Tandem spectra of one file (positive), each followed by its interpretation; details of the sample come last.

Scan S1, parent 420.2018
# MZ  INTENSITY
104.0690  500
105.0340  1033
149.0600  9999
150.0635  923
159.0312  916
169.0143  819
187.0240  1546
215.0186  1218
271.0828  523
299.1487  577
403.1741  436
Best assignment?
[M+NH4]+ of C22H26O7, probably 2-[2-[2-(2-benzoyloxyethoxy)ethoxy]ethoxy]ethyl benzoate, O=C(OCCOCCOCCOCCOC(=O)c1ccccc1)c1ccccc1. Class: Benzene and substituted derivatives. RT 5.5 min.
Fragment ions: 403.1741 = C22H27O7+ loss of NH3; 299.1487 = C15H23O6+; 271.0828 = C12H15O7+; 215.0186 = C8H7O7+; 187.0240 = C7H7O6+; 149.0600 = C9H9O2+; 105.0340 = C7H5O+ benzoyl
Candidates for C22H26O7 [M+NH4]+, with the chance of each: 71% 2-[2-[2-(2-benzoyloxyethoxy)ethoxy]ethoxy]ethyl benzoate, O=C(OCCOCCOCCOCCOC(=O)c1ccccc1)c1ccccc1; 29% other

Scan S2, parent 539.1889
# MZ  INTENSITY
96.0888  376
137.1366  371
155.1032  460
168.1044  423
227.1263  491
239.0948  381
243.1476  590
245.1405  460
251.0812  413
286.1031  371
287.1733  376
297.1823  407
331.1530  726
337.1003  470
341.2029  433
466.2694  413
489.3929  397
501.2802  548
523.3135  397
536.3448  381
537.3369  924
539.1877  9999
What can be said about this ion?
Best ion formula, uncertain: C27H32NaO10+. Another ion of the same compound would help confirm this. RT 5.9 min.

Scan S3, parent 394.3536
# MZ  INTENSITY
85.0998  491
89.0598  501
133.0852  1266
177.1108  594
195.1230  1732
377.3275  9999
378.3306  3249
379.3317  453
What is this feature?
Best ion formula, uncertain: C21H48NO5+. Another ion of the same compound would help confirm this. RT 6.8 min.
Fragment ions: 377.3275 = C21H45O5+ loss of NH3; 195.1230 = C8H19O5+

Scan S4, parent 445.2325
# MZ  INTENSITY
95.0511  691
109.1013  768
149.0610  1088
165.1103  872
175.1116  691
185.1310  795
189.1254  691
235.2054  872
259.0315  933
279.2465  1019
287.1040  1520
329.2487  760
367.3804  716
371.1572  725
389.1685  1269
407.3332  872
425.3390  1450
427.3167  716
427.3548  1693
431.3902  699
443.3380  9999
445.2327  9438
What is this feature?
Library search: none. Formula: undetermined. Losses from the precursor: C4H8 to 389.1685. Low-mass fragments fit 109.1013 C8H13+. RT 7.3 min.

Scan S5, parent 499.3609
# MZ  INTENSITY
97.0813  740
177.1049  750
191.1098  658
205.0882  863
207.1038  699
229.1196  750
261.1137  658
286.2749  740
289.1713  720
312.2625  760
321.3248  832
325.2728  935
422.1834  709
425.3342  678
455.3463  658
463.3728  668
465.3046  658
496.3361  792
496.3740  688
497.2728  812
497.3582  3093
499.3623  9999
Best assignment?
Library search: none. Formula: undetermined. RT 7.8 min.

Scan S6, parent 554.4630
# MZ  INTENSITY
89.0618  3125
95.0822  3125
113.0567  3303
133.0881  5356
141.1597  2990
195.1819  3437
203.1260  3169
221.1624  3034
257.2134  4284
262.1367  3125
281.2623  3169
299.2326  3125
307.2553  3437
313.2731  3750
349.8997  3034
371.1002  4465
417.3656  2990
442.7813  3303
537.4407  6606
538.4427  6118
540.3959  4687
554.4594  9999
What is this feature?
The ion is C29H64NO8+. This scan alone may not settle the call. Much of the strong signal is not assigned to this ion. RT 7.8 min.

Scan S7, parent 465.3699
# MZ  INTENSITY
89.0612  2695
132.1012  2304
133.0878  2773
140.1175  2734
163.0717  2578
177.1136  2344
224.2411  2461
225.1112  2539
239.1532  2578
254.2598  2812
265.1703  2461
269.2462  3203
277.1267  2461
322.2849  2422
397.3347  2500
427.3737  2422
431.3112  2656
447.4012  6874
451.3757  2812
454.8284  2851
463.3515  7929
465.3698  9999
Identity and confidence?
Best ion formula, uncertain: C30H50NaO2+. Another ion of the same compound would help confirm this. Much of the strong signal is not assigned to this ion. RT 8.8 min.

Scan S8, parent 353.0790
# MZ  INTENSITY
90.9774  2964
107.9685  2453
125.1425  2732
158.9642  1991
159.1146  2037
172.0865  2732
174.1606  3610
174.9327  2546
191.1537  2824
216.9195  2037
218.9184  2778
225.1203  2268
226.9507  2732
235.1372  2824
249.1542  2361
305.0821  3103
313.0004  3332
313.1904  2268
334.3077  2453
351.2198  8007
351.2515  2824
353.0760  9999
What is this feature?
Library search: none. Formula: undetermined. Low-mass fragments fit 172.0865 C10H10N3+. RT 9.9 min.

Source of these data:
Source: Homo sapiens
MS platform: maXis
Preparation in this study: Swabs of body sites and surfboard extracted; C18 reversed-phase LC-MS in positive mode on a maXis QTOF.
Method: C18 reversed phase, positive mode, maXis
Material: skin swab: Head
Project: Surferbiome Ireland
Tags: surfer, american gut
